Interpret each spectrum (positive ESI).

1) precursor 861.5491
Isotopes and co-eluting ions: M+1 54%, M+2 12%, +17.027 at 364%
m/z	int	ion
67.0552	0.29	C5H7+
69.0708	0.12	C5H9+
71.0864	0.23	C5H11+
79.0551	0.26	C6H7+
81.0707	0.29	C6H9+
83.0864	0.10	C6H11+
85.1020	0.13	C6H13+
91.0550	0.16	C7H7+
93.0707	0.28	C7H9+
95.0863	0.28	C7H11+
97.1017	0.05	C7H13+
105.0705	0.05	C8H9+
107.0861	0.13	C8H11+
109.1018	0.11	C8H13+
121.1016	0.09	C9H13+
131.0859	0.05	C10H11+
135.1174	0.04	C10H15+
313.2741	0.35
341.3055	0.20
601.5206	1.00
ID: Ion formula C45H82O13P+; adduct and structure open. (p = 0.98). Retention time: 290 s. CE 40.

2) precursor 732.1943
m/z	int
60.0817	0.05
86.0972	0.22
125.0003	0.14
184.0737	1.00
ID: Small ions: 86.0972 C5H12N+. Candidate ion formulas, none certain: C21H44NNaO23P+ 0.13. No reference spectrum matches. The spectrum may be mixed. Retention time: 300 s. CE 40.

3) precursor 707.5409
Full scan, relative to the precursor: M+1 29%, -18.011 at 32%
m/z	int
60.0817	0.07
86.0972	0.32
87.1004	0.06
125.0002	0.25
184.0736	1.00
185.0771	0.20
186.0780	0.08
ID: Likely the lipid PC 30:0 (C38H76NO8P, [M+H]+). What was isolated is the M+1 isotope of that ion. (p = 0.89). Retention time: 292 s. CE 40.

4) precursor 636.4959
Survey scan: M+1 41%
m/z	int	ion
60.0817	0.18	C3H10N+
71.0739	0.08
86.0972	0.48	C5H12N+
104.1077	0.90	C5H14NO+
125.0003	0.29	C2H6O4P+
184.0737	1.00	C5H15NO4P+
618.4848	0.05
636.4978	0.32	C34H71NO7P+ (precursor)
ID: A weak lead: LPC 26:0, C34H70NO7P, [M+H]+. (p = 0.58). Retention time: 285 s. CE 40.

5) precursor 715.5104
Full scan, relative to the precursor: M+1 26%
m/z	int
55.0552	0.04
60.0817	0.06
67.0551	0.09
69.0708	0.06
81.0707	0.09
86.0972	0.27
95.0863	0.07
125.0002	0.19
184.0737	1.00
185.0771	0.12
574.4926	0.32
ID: Tentative composition C39H73NO8P+. What was isolated is the M+1 isotope of that ion. (p = 0.81). Retention time: 288 s. CE 40.

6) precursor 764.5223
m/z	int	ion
60.0818	0.06	C3H10N+
67.0552	0.05	C5H7+
86.0973	0.28	C5H12N+
91.0551	0.04	C7H7+
125.0003	0.19	C2H6O4P+
184.0738	1.00	C5H15NO4P+
339.2902	0.04
623.5054	0.11
ID: Tentative composition C43H75NO8P+. (p = 0.76) The spectrum may be mixed. Retention time: 295 s. CE 40.

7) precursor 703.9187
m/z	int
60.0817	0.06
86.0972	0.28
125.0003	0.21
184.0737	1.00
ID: Small ions: 86.0972 C5H12N+, 60.0817 C3H10N+. No formula scored well. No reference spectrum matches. The spectrum may be mixed. Retention time: 291 s. CE 40.

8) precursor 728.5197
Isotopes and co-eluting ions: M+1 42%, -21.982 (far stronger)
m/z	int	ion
57.0708	0.08	C4H9+
60.0817	0.05	C3H10N+
71.0739	0.06
71.0864	0.05	C5H11+
86.0973	0.41	C5H12N+
125.0003	0.20
146.9821	0.22	C2H5NaO4P+
184.0737	1.00
545.4548	0.09
669.4487	0.08
728.5247	0.09	C38H76NNaO8P+ (precursor)
ID: Tentative composition C38H76NNaO8P+. (p = 0.87). Retention time: 297 s. CE 40.

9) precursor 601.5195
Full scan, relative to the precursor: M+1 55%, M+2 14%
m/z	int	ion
55.0552	0.31	C4H7+
57.0708	0.91	C4H9+
67.0552	0.78	C5H7+
69.0708	0.28	C5H9+
71.0864	0.55	C5H11+
79.0551	0.68	C6H7+
81.0707	0.66	C6H9+
83.0863	0.24	C6H11+
85.1020	0.30	C6H13+
91.0551	0.43	C7H7+
93.0707	0.75	C7H9+
95.0863	0.74	C7H11+
97.0657	0.11	C6H9O+
97.1019	0.14	C7H13+
105.0706	0.15	C8H9+
107.0862	0.30	C8H11+
109.1017	0.29	C8H13+
121.1018	0.21	C9H13+
131.0860	0.12	C10H11+
313.2741	0.86
341.3057	0.57
601.5207	1.00	C39H69O4+ (precursor)
ID: C39H69O4+; most likely C39H70O5 as [M+H-H2O]+. No structure assigned. (p = 0.87). Retention time: 291 s. CE 40.

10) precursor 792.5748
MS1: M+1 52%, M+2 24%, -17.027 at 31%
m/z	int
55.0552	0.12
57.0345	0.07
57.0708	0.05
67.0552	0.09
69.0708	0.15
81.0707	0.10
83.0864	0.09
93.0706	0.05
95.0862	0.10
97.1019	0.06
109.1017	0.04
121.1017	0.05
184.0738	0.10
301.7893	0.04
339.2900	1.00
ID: Ion formula C42H83NO10P+; adduct and structure open. Retention time: 288 s. CE 40.

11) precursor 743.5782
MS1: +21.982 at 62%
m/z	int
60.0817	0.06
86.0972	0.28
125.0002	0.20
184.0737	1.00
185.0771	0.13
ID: Likely the lipid PC O-34:3 (C42H80NO7P, [M+H]+). What was isolated is the M+1 isotope of that ion. (p = 0.82). Retention time: 296 s. CE 40.

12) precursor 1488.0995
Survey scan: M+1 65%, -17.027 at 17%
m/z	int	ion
125.0002	0.23	C2H6O4P+
184.0736	1.00	C5H15NO4P+
706.5394	0.13
782.5706	0.14
1488.1038	0.10	C82H157N2O16P2+ (precursor)
ID: Tentative composition C82H157N2O16P2+. Retention time: 294 s. CE 40.

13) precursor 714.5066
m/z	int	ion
60.0817	0.06	C3H10N+
67.0552	0.08	C5H7+
69.0708	0.04	C5H9+
81.0707	0.08	C6H9+
86.0972	0.28	C5H12N+
95.0862	0.07	C7H11+
125.0003	0.19	C2H6O4P+
184.0737	1.00	C5H15NO4P+
573.4893	0.21
ID: Tentative composition C39H73NO8P+. (p = 0.82) The spectrum may be mixed. Retention time: 294 s. CE 40.

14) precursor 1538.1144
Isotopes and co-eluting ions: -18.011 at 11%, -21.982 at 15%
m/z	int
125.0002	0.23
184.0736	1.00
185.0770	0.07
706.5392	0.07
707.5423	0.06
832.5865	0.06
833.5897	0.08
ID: Likely the lipid PC 34:2 (C42H80NO8P, [2M+Na]+). Another ion of the same compound would help confirm this. (p = 0.85). Retention time: 296 s. CE 40.

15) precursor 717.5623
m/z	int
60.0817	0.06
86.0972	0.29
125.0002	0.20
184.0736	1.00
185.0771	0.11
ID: Lipid PC O-32:2 (C40H78NO7P, [M+H]+); chains and positions are not fixed. What was isolated is the M+1 isotope of that ion. (p = 0.91). Retention time: 287 s. CE 40.

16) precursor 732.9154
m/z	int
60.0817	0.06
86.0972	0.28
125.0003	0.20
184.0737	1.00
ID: Small ions: 86.0972 C5H12N+, 60.0817 C3H10N+. No formula scored well. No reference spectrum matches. The spectrum may be mixed. Retention time: 299 s. CE 40.

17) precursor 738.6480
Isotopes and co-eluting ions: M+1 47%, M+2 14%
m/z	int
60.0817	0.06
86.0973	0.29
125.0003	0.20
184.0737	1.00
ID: Small ions: 86.0973 C5H12N+, 60.0817 C3H10N+. No formula scored well. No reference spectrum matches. Retention time: 294 s. CE 40.

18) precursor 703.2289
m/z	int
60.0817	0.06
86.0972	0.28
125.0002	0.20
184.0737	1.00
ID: Small ions: 86.0972 C5H12N+, 60.0817 C3H10N+. No formula scored well. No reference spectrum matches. The spectrum may be mixed. Retention time: 293 s. CE 40.

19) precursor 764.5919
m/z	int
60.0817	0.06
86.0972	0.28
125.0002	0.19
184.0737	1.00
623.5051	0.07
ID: Small ions: 86.0972 C5H12N+, 60.0817 C3H10N+. No formula scored well. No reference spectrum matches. The spectrum may be mixed. Retention time: 297 s. CE 40.

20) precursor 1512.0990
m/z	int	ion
125.0002	0.21	C2H6O4P+
184.0736	1.00	C5H15NO4P+
756.5550	0.27
1512.1040	0.14	C84H157N2O16P2+ (precursor)
ID: Lipid PC 34:3 (C42H78NO8P, [2M+H]+); chains and positions are not fixed. Another ion of the same compound would help confirm this. (p = 0.92). Retention time: 289 s. CE 40.

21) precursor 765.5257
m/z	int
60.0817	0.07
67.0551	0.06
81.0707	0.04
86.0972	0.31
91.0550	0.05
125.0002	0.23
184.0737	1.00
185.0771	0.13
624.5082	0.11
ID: Tentative composition C43H75NO8P+. Class: Glycerophospholipids. What was isolated is the M+1 isotope of that ion. (p = 0.74) The spectrum may be mixed. Retention time: 295 s. CE 40.

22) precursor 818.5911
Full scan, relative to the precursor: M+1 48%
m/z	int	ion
57.0345	0.13	C3H5O+
57.0708	0.08	C4H9+
67.0551	0.26	C5H7+
69.0708	0.27	C5H9+
79.0552	0.08	C6H7+
81.0708	0.29	C6H9+
83.0864	0.19	C6H11+
86.0972	0.14	C5H12N+
93.0706	0.10	C7H9+
95.0863	0.25	C7H11+
97.1020	0.10	C7H13+
107.0865	0.07	C8H11+
109.1017	0.10	C8H13+
121.1017	0.10	C9H13+
125.0002	0.09	C2H6O4P+
135.1178	0.05	C10H15+
184.0737	0.48	C5H15NO4P+
185.0780	0.05
301.8086	0.05
337.2739	0.06
339.2901	1.00
365.3056	0.92
ID: Tentative composition C44H85NO10P+. This spectrum alone may not be enough to confirm it. (p = 0.75). Retention time: 292 s. CE 40.

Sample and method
Source: Homo sapiens
MS platform: Thermo Q Exactive HF hybrid Orbitrap
Treatment: mock infection (DMEM only)
Material: A549 cells
Time: 4 days
Strain: A549
Project: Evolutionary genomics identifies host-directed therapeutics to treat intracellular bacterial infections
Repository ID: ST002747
